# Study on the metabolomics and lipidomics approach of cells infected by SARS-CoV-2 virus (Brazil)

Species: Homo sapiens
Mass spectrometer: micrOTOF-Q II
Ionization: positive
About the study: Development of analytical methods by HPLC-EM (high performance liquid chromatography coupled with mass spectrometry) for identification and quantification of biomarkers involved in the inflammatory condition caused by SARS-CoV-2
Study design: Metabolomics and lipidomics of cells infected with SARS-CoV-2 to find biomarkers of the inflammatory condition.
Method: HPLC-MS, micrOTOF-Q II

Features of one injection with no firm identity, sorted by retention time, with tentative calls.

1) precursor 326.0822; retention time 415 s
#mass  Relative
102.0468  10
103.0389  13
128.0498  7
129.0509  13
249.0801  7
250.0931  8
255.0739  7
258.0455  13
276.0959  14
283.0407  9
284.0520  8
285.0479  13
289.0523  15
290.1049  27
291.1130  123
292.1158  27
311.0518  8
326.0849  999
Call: Losses from the precursor: HCl to 290.1049. Low-mass fragments fit 128.0498 C9H6N+, 103.0389 C4H7O3+.

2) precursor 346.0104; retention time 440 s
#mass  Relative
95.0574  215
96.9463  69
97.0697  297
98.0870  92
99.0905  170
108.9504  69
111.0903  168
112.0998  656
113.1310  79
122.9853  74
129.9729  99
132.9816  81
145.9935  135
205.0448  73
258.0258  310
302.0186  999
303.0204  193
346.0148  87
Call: Low-mass fragments fit 113.1310 C8H17+, 99.0905 C5H11N2+.

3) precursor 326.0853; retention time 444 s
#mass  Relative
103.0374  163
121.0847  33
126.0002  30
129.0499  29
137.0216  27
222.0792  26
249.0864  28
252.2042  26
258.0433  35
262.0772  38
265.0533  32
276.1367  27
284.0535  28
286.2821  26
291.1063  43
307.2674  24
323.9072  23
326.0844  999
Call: Ion formula probably C18H14ClFN3+. A better scan would help confirm this.

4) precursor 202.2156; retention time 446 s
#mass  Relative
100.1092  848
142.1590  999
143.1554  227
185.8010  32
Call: Ion formula probably C12H28NO+. A better scan would help confirm this.

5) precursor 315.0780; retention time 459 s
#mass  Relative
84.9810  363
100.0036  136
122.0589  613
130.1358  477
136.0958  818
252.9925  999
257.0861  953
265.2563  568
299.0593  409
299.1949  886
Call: Low-mass fragments fit 136.0958 C5H14NO3+, 100.0036 C3H2NO3+.

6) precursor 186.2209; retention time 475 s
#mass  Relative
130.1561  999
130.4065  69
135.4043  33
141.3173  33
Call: Ion formula probably C12H28N+. A better scan would help confirm this. Some main peaks are unassigned, so the spectrum may be mixed.

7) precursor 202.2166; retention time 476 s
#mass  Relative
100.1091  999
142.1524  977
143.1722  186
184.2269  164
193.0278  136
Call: Ion formula probably C12H28NO+. A better scan would help confirm this. Some main peaks are unassigned, so the spectrum may be mixed.

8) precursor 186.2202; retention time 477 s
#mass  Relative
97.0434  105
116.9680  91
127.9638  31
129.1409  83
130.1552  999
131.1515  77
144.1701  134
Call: Composition C12H28N+; not identified further. Some main peaks are unassigned, so the spectrum may be mixed.

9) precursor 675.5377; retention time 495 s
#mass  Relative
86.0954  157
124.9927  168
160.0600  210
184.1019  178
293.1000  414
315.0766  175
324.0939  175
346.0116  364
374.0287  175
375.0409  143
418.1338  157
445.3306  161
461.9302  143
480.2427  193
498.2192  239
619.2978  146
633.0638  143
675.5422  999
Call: Ion formula probably C37H76N2O6P+. A better scan would help confirm this. Some main peaks are unassigned, so the spectrum may be mixed.

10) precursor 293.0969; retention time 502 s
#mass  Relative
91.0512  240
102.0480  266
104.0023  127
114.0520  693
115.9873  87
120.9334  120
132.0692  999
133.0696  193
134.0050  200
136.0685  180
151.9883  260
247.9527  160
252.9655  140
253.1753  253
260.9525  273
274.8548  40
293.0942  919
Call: Ion formula probably C10H17N2O8+.

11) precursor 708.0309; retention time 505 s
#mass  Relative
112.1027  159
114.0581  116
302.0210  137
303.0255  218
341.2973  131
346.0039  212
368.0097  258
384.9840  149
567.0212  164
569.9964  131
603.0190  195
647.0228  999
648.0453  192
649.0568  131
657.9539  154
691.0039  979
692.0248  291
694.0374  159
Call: Losses from the precursor: NH3 to 691.0039.

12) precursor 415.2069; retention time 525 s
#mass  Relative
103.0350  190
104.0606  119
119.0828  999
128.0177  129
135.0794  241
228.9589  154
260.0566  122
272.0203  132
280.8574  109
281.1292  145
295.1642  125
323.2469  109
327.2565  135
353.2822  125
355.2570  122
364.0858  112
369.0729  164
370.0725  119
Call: Ion formula probably C22H32NaO6+. Some main peaks are unassigned, so the spectrum may be mixed.

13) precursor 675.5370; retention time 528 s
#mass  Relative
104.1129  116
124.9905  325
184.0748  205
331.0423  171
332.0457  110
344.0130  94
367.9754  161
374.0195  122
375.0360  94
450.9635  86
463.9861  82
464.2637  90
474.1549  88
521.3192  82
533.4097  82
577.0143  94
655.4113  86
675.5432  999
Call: Likely the lipid SM 32:1;O2 (C37H75N2O6P, [M+H]+).

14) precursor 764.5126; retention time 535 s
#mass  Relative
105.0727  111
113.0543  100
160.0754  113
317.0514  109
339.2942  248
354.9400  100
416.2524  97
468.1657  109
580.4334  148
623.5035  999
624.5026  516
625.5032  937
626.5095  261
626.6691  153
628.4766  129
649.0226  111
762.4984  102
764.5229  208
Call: Tentatively the lipid PE O-36:4;O (C41H76NO8P, [M+Na]+). Estimated probability 0.57.

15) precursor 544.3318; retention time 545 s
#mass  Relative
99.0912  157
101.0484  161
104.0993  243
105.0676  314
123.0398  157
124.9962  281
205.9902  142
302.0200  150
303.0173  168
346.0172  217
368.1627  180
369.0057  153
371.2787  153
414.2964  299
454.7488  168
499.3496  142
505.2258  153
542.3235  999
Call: Ion formula probably C28H51NO7P+. A better scan would help confirm this.
